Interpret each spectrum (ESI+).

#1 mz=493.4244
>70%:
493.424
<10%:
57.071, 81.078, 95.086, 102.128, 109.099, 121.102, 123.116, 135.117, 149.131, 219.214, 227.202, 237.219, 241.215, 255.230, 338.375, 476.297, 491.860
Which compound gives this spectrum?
Best ion formula, uncertain: C31H57O4+. (p = 0.56). Observed at 9.4 min.
Assigned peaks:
- 493.424: C31H57O4+ (precursor)
- 255.230: C16H31O2+
- 241.215: C15H29O2+
- 237.219: C16H29O+
- 135.117: C10H15+
- 123.116: C9H15+
- 121.102: C9H13+
- 95.086: C7H11+
- 57.071: C4H9+

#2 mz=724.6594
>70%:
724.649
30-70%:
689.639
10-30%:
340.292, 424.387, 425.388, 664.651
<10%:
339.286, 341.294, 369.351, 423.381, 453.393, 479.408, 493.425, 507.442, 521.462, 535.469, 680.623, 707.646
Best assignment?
Best ion formula, uncertain: C48H86NO3+. Observed at 9.3 min.

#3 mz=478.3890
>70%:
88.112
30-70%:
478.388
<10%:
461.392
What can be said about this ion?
Best ion formula, uncertain: C29H52NO4+. (p = 0.84). Observed at 9.6 min.
Assigned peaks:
- 478.388: C29H52NO4+ (precursor)
- 88.112: C5H14N+

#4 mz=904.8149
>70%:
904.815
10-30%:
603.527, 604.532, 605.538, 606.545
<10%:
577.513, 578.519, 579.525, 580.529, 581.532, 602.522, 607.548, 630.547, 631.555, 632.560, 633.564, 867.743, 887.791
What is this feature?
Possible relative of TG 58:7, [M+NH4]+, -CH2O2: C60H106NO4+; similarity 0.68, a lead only. Losses from the precursor: NH3 to 887.791. Observed at 10.5 min.

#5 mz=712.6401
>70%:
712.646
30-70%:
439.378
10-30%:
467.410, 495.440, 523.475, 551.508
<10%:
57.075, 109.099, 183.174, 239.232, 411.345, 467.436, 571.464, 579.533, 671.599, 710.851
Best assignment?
Best ion formula, uncertain: C43H86NO6+. Observed at 9.5 min.
Assigned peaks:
- 712.646: C43H86NO6+ (precursor)
- 579.533: C37H71O4+
- 495.440: C31H59O4+
- 467.410: C29H55O4+
- 439.378: C27H51O4+
- 411.345: C25H47O4+

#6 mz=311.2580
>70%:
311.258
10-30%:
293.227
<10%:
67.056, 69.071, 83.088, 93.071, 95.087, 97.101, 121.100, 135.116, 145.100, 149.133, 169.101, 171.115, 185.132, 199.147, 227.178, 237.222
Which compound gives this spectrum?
Best ion formula, uncertain: C19H35O3+. Observed at 10.1 min.

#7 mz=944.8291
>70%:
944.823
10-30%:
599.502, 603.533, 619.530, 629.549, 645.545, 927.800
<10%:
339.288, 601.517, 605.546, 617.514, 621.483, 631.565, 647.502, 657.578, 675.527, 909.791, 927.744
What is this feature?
Ion C59H110NO7+, likely [M+NH4]+ of C59H106O7; structure open. Class: Glycerolipids. (p = 0.94). Observed at 9.9 min.
Assigned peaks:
- 944.823: C59H110NO7+ (precursor)
- 927.800: C59H107O7+ (loss of NH3)
- 909.791: C59H105O6+ (loss of H2O + NH3)
- 657.578: C43H77O4+
- 645.545: C41H73O5+
- 631.565: C41H75O4+
- 629.549: C41H73O4+
- 619.530: C39H71O5+
- 617.514: C39H69O5+
- 605.546: C39H73O4+
- 603.533: C39H71O4+
- 601.517: C39H69O4+
- 599.502: C39H67O4+
- 339.288: C21H39O3+

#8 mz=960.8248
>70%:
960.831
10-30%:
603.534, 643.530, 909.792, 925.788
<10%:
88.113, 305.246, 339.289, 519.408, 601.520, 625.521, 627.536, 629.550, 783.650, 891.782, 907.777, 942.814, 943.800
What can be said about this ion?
Losses from the precursor: H2O to 942.814, H2O + NH3 to 925.788. By mass alone: 88.113 C5H14N+. Observed at 9.5 min.

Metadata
Organism or sample type: Homo sapiens
Material: cells
Treatment: oleic acid
Strain: Huh7 Lok cell line
Genotype: empty vector
Medium: delipidated serum DMEM
Method: QTOF positive mode
Time: 24 h
Dose: 200 uM
Study: Metabolomics Workbench ST000685 - GNPS - Lipidomics analysis for human liver cell lines
Accession: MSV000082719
